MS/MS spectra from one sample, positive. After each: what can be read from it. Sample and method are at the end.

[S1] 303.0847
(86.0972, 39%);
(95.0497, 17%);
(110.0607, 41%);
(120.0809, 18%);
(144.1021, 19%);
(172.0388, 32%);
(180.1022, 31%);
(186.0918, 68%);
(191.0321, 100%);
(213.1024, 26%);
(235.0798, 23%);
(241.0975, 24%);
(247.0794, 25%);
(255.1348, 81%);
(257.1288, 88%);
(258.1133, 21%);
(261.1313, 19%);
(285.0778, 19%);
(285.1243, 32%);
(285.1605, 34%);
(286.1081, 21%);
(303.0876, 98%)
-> Fragments with one fitting formula: 120.0809 C8H10N+, 110.0607 C6H8NO+, 95.0497 C6H7O+, 86.0972 C5H12N+. Commonly read as 120.0809 (phenylalanine immonium), 86.0972 (leucine or isoleucine immonium), though other structures fit. No formula scored well. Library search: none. Observed at 9.7 min.

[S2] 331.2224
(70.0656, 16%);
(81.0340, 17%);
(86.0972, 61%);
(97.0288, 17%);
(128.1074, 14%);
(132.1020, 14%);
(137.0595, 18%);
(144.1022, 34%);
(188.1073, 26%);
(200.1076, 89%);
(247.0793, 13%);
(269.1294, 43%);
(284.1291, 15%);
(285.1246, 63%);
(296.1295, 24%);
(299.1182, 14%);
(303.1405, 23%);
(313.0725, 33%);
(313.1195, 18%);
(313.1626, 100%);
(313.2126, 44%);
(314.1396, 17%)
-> Mass differences fit H2O to 313.2126. Fragments with one fitting formula: 144.1022 C7H14NO2+, 128.1074 C7H14NO+, 97.0288 C5H5O2+, 86.0972 C5H12N+, 81.0340 C5H5O+, 70.0656 C4H8N+. Commonly read as 86.0972 (leucine or isoleucine immonium), 70.0656 (proline immonium), though other structures fit. No formula scored well. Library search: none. Observed at 9.7 min.

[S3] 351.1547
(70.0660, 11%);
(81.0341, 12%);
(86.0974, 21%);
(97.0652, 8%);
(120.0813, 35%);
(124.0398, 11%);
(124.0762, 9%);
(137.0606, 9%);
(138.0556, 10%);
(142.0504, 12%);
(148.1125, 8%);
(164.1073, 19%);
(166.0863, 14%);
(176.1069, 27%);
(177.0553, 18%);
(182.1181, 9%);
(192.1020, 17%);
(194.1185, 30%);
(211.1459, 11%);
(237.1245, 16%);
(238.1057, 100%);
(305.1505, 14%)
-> Best ion formula, uncertain: C17H23N2O6+. A better scan would help confirm this. Observed at 9.7 min.
Peak assignments: 305.1505 C16H21N2O4+ loss of CH2O2; 237.1245 C12H17N2O3+; 211.1459 C11H19N2O2+; 194.1185 C11H16NO2+; 192.1020 C11H14NO2+; 182.1181 C10H16NO2+; 177.0553 C10H9O3+; 176.1069 C11H14NO+; 166.0863 C9H12NO2+; 164.1073 C10H14NO+; 148.1125 C10H14N+; 142.0504 C6H8NO3+; 138.0556 C7H8NO2+; 137.0606 C8H9O2+; 124.0762 C7H10NO+; 124.0398 C6H6NO2+; 120.0813 C8H10N+; 97.0652 C6H9O+; 86.0974 C5H12N+; 81.0341 C5H5O+; 70.0660 C4H8N+

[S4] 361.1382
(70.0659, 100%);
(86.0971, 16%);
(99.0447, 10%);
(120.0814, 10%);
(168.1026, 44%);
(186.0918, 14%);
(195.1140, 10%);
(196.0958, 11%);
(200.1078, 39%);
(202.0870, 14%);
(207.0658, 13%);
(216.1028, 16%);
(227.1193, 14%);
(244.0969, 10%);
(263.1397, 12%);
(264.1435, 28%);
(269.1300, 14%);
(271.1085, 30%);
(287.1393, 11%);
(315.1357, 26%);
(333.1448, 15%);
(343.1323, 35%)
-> Best ion formula, uncertain: C18H21N2O6+. Observed at 9.7 min.
Peak assignments: 333.1448 C17H21N2O5+ loss of CO; 315.1357 C17H19N2O4+ loss of CH2O2; 287.1393 C16H19N2O3+ loss of C2H2O3; 271.1085 C15H15N2O3+ loss of C3H6O3; 269.1300 C16H17N2O2+ loss of C2H4O4; 263.1397 C14H19N2O3+ loss of C4H2O3; 227.1193 C14H15N2O+; 216.1028 C13H14NO2+; 207.0658 C11H11O4+; 202.0870 C12H12NO2+; 200.1078 C13H14NO+; 195.1140 C10H15N2O2+; 186.0918 C12H12NO+; 168.1026 C9H14NO2+; 120.0814 C8H10N+; 99.0447 C5H7O2+; 86.0971 C5H12N+; 70.0659 C4H8N+

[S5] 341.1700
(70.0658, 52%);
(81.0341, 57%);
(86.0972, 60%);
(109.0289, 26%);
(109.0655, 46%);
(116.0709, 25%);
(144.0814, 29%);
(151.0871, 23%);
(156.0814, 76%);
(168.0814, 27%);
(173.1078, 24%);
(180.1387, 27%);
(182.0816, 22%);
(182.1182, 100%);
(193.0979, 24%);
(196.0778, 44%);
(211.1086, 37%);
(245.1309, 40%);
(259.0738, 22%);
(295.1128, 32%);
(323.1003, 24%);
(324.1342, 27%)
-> Fragments with one fitting formula: 173.1078 C11H13N2+, 156.0814 C11H10N+, 151.0871 C8H11N2O+, 144.0814 C10H10N+, 116.0709 C5H10NO2+, 109.0655 C7H9O+, 109.0289 C6H5O2+, 86.0972 C5H12N+, 81.0341 C5H5O+, 70.0658 C4H8N+. Commonly read as 86.0972 (leucine or isoleucine immonium), 70.0658 (proline immonium), though other structures fit. Candidate ion formulas, none certain: C16H25N2O6+ (score 0.19, explains 81%). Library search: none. Observed at 9.7 min.

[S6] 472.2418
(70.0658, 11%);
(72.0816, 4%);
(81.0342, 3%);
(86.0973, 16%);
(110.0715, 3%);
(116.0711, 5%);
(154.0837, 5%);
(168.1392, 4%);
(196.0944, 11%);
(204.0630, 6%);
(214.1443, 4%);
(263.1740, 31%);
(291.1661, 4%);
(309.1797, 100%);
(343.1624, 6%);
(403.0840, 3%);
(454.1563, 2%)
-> Fragments with one fitting formula: 86.0973 C5H12N+, 70.0658 C4H8N+. Commonly read as 86.0973 (leucine or isoleucine immonium), though other structures fit. No formula scored well. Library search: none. Observed at 9.7 min.

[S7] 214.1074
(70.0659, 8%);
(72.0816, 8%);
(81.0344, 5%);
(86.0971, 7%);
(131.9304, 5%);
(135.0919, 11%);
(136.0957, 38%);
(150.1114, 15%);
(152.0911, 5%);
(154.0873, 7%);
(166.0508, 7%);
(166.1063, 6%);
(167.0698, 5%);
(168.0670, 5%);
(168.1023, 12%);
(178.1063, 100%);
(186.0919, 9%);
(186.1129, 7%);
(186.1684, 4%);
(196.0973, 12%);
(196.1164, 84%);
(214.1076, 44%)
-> Best ion formula, uncertain: C10H16NO4+. Observed at 9.7 min.

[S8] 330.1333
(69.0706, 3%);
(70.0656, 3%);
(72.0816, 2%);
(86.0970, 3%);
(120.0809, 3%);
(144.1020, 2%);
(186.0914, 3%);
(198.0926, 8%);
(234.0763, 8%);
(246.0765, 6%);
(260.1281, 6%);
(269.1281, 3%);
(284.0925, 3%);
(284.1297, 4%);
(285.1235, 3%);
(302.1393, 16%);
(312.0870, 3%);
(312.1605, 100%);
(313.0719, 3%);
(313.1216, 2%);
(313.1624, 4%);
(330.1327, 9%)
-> Composition C18H20NO5+; not identified further. A better scan would help confirm this. Much of the strong signal is not assigned to this ion. Observed at 9.7 min.

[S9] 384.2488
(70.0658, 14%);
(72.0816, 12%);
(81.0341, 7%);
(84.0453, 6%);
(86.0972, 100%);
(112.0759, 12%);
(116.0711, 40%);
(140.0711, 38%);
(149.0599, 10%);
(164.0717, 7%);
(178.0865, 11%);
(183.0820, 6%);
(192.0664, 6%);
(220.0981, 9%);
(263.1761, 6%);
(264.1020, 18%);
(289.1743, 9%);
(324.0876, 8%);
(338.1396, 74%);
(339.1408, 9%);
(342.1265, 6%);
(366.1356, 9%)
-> Fragments with one fitting formula: 140.0711 C7H10NO2+, 116.0711 C5H10NO2+, 112.0759 C6H10NO+, 86.0972 C5H12N+, 84.0453 C4H6NO+, 81.0341 C5H5O+, 72.0816 C4H10N+, 70.0658 C4H8N+. Commonly read as 86.0972 (leucine or isoleucine immonium), though other structures fit. No formula scored well. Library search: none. Observed at 9.7 min.

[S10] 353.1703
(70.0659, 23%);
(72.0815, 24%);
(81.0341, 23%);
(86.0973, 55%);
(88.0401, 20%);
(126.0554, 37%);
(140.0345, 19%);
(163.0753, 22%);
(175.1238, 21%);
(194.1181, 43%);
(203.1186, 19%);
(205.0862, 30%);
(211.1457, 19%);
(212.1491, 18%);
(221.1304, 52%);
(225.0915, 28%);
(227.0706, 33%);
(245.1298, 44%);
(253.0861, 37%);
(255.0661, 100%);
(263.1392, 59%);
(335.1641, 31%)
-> Fragments with one fitting formula: 140.0345 C6H6NO3+, 126.0554 C6H8NO2+, 88.0401 C3H6NO2+, 86.0973 C5H12N+, 81.0341 C5H5O+, 72.0815 C4H10N+, 70.0659 C4H8N+. Commonly read as 86.0973 (leucine or isoleucine immonium), 70.0659 (proline immonium), though other structures fit. No formula scored well. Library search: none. Observed at 9.7 min.

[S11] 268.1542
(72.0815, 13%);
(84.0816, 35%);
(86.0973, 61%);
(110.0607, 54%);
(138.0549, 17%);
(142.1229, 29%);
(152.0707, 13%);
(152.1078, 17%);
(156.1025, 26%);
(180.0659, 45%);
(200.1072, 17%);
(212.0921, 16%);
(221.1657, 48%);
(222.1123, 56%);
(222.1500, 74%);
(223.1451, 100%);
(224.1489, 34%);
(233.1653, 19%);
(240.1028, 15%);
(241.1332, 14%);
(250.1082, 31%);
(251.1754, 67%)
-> Mass differences fit CH2O2 to 222.1500, C2H6O to 222.1123, C4H8 to 212.0921. Fragments with one fitting formula: 156.1025 C8H14NO2+, 152.1078 C9H14NO+, 110.0607 C6H8NO+, 86.0973 C5H12N+, 84.0816 C5H10N+, 72.0815 C4H10N+. Commonly read as 86.0973 (leucine or isoleucine immonium), 84.0816 (lysine or pipecolate immonium), though other structures fit. No formula scored well. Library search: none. Observed at 9.7 min.

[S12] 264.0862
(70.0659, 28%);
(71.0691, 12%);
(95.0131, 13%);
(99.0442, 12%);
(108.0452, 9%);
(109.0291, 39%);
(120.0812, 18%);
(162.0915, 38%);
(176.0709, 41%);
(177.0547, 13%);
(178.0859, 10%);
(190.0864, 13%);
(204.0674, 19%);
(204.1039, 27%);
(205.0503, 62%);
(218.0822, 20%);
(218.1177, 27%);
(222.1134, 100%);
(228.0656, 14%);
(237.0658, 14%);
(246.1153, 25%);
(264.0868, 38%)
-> Best ion formula, uncertain: C13H14NO5+. This ion alone may not settle the call. Observed at 9.7 min.
Peak assignments: 264.0868 C13H14NO5+ (precursor); 228.0656 C13H10NO3+ loss of 2 H2O; 218.0822 C12H12NO3+ loss of CH2O2; 205.0503 C11H9O4+ loss of C2H5NO; 204.0674 C11H10NO3+ loss of C2H4O2; 190.0864 C11H12NO2+ loss of C2H2O3; 177.0547 C10H9O3+ loss of C3H5NO2; 176.0709 C10H10NO2+ loss of C3H4O3; 162.0915 C10H12NO+; 120.0812 C8H10N+; 109.0291 C6H5O2+; 108.0452 C6H6NO+; 99.0442 C5H7O2+; 95.0131 C5H3O2+; 70.0659 C4H8N+

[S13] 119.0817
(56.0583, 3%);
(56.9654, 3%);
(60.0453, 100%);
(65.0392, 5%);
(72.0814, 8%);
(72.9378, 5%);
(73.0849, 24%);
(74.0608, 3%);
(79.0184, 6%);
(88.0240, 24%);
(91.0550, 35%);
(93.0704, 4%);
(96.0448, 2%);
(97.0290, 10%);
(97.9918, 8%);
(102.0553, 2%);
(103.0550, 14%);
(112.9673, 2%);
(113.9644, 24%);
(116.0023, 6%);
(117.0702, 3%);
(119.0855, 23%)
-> Best ion formula, uncertain: C4H11N2O2+. This spectrum alone may not be enough to confirm it. Observed at 9.7 min.

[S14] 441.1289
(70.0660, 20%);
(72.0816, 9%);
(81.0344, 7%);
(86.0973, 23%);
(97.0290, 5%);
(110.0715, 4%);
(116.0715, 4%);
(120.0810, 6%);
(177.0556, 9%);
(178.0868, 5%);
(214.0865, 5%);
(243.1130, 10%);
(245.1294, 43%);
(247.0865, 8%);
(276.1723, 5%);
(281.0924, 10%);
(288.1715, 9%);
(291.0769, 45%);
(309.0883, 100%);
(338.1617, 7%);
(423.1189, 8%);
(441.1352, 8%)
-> Likely formula C22H20N2O8 ([M+H]+, ion C22H21N2O8+). Observed at 9.7 min.
Peak assignments: 441.1352 C22H21N2O8+ (precursor); 309.0883 C17H13N2O4+; 291.0769 C17H11N2O3+; 281.0924 C16H13N2O3+; 245.1294 C14H17N2O2+; 243.1130 C14H15N2O2+; 214.0865 C13H12NO2+; 178.0868 C10H12NO2+; 177.0556 C10H9O3+; 120.0810 C8H10N+; 116.0715 C5H10NO2+; 97.0290 C5H5O2+; 86.0973 C5H12N+; 81.0344 C5H5O+; 72.0816 C4H10N+; 70.0660 C4H8N+

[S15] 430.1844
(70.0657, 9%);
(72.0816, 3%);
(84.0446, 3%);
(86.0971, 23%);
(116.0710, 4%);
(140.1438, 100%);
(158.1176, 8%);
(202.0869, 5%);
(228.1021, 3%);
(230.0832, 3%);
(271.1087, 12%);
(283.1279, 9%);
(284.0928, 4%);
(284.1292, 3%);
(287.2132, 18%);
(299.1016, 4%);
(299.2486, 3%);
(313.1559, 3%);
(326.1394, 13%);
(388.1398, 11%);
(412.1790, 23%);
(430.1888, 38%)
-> Mass differences fit C3H6 to 388.1398. Fragments with one fitting formula: 140.1438 C9H18N+, 86.0971 C5H12N+, 70.0657 C4H8N+. Commonly read as 86.0971 (leucine or isoleucine immonium), though other structures fit. No formula scored well. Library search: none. Observed at 9.7 min.

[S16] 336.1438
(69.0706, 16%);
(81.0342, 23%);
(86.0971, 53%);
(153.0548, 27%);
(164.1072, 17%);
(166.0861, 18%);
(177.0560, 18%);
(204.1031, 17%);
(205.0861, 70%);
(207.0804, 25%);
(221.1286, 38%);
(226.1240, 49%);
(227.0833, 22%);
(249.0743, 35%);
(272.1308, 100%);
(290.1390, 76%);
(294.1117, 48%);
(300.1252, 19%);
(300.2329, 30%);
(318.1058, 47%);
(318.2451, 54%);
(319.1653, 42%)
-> Likely formula C17H21NO6 ([M+H]+, ion C17H22NO6+). Observed at 9.7 min.
Peak assignments: 300.1252 C17H18NO4+ loss of 2 H2O; 294.1117 C15H18O6+•; 290.1390 C16H20NO4+ loss of CH2O2; 226.1240 C15H16NO+; 205.0861 C12H13O3+; 204.1031 C12H14NO2+; 177.0560 C10H9O3+; 166.0861 C9H12NO2+; 164.1072 C10H14NO+; 153.0548 C8H9O3+; 86.0971 C5H12N+; 81.0342 C5H5O+; 69.0706 C5H9+

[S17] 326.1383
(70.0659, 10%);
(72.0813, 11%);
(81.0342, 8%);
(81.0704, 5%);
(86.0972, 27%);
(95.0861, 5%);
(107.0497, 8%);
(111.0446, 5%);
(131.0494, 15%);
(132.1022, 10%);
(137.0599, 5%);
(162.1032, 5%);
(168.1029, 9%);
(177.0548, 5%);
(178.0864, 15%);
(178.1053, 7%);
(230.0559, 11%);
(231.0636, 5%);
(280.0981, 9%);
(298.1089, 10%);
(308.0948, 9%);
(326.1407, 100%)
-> Likely formula C19H19NO4 ([M+H]+, ion C19H20NO4+). Observed at 9.7 min.
Peak assignments: 326.1407 C19H20NO4+ (precursor); 298.1089 C17H16NO4+ loss of C2H4; 280.0981 C17H14NO3+ loss of C2H6O; 178.0864 C10H12NO2+; 177.0548 C10H9O3+; 168.1029 C9H14NO2+; 137.0599 C8H9O2+; 131.0494 C9H7O+; 111.0446 C6H7O2+; 107.0497 C7H7O+; 95.0861 C7H11+; 86.0972 C5H12N+; 81.0704 C6H9+; 81.0342 C5H5O+; 72.0813 C4H10N+; 70.0659 C4H8N+

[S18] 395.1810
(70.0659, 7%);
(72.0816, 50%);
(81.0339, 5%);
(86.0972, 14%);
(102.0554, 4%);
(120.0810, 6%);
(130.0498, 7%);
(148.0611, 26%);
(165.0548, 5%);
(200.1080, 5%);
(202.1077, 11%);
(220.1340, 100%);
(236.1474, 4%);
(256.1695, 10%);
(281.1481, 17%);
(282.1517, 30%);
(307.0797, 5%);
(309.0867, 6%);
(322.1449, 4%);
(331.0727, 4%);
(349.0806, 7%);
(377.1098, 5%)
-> Fragments with one fitting formula: 148.0611 C5H10NO4+, 120.0810 C8H10N+, 86.0972 C5H12N+, 81.0339 C5H5O+, 72.0816 C4H10N+, 70.0659 C4H8N+. Candidate ion formulas, none certain: C19H27N2O7+ (score 0.38, explains 71%). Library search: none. Observed at 9.7 min.

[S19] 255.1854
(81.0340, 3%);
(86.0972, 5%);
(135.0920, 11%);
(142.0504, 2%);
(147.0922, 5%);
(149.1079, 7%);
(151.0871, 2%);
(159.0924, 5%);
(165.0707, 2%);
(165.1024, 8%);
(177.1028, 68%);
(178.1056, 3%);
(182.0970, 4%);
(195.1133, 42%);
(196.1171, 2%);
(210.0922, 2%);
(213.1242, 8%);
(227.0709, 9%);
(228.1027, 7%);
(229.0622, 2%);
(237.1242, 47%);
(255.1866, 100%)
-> Fragments with one fitting formula: 159.0924 C10H11N2+, 149.1079 C9H13N2+, 147.0922 C9H11N2+, 135.0920 C8H11N2+, 86.0972 C5H12N+. No formula scored well. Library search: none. Observed at 9.7 min.

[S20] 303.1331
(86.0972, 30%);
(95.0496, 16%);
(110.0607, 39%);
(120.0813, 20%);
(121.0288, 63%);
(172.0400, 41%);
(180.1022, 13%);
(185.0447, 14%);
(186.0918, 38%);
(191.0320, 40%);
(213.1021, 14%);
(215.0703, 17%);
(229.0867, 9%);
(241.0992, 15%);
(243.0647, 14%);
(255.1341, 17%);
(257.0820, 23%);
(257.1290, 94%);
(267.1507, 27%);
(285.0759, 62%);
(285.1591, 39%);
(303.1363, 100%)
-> Likely formula C16H18N2O4 ([M+H]+, ion C16H19N2O4+). Observed at 9.7 min.
Peak assignments: 303.1363 C16H19N2O4+ (precursor); 257.1290 C15H17N2O2+ loss of CH2O2; 257.0820 C15H13O4+ loss of CH6N2; 241.0992 C14H13N2O2+ loss of C2H6O2; 229.0867 C14H13O3+ loss of C2H6N2O; 186.0918 C12H12NO+; 180.1022 C10H14NO2+; 172.0400 C10H6NO2+; 121.0288 C7H5O2+; 120.0813 C8H10N+; 110.0607 C6H8NO+; 95.0496 C6H7O+; 86.0972 C5H12N+

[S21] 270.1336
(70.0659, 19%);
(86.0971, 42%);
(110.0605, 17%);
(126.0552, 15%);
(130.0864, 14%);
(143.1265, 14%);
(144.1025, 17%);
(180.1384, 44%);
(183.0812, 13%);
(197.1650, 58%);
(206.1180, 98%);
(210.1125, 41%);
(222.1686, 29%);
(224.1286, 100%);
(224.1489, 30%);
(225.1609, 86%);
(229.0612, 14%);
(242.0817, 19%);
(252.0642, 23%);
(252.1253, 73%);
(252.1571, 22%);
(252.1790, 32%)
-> Likely formula C13H19NO5 ([M+H]+, ion C13H20NO5+). Observed at 9.7 min.

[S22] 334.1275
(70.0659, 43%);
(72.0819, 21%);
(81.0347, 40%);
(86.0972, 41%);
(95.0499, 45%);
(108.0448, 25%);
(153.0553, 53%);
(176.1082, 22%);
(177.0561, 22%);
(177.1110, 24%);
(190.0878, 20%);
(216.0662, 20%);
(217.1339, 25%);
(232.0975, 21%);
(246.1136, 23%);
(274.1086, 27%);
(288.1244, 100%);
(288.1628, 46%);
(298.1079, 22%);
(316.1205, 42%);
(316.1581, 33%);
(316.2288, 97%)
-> Best ion formula, uncertain: C17H20NO6+. Observed at 9.7 min.
Peak assignments: 316.1205 C17H18NO5+ loss of H2O; 298.1079 C17H16NO4+ loss of 2 H2O; 288.1244 C16H18NO4+ loss of CH2O2; 274.1086 C15H16NO4+ loss of C2H4O2; 246.1136 C14H16NO3+ loss of C3H4O3; 232.0975 C13H14NO3+; 216.0662 C12H10NO3+; 190.0878 C11H12NO2+; 177.0561 C10H9O3+; 176.1082 C11H14NO+; 153.0553 C8H9O3+; 108.0448 C6H6NO+; 95.0499 C6H7O+; 86.0972 C5H12N+; 81.0347 C5H5O+; 72.0819 C4H10N+; 70.0659 C4H8N+

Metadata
Source given for the study: cereal vinegar sediment (food)
Acquired on: Q Exactive HF-X
Material: cereal vinegar sediment
Extract: 80% methanol
Method: positive mode, HSS T3, Q Exactive HF-X
Study: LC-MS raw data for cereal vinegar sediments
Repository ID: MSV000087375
